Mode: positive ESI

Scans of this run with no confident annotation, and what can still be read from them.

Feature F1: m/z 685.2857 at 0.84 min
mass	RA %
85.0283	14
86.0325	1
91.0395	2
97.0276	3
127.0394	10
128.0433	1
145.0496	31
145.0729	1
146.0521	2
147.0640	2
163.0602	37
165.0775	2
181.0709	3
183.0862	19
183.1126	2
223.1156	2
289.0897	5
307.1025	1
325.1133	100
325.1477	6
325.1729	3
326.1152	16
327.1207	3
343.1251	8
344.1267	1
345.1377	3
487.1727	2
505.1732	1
No confident formula. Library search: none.

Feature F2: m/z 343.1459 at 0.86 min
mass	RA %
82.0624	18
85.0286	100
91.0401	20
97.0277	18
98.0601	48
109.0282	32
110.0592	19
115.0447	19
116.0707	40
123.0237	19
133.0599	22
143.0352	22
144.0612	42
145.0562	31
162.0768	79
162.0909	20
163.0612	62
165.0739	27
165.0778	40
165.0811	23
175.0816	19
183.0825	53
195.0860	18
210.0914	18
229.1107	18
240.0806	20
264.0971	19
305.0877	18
Small ions: 116.0707 C5H10NO2+. No confident formula. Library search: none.

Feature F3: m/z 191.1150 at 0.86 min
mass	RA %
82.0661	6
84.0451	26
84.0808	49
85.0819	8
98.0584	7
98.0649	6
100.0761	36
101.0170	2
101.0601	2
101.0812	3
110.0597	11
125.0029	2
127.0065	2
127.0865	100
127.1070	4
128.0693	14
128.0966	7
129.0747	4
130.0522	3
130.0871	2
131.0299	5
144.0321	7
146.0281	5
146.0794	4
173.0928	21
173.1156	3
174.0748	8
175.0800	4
Small ions: 84.0808 C5H10N+, 84.0451 C4H6NO+, 82.0661 C5H8N+. Commonly read as 84.0808 (lysine or pipecolate immonium), 84.0451 (glutamate or glutamine fragment), though other structures fit. Candidate ion formulas, none certain: C6H15N4O3+ (score 0.14, explains 64%). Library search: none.
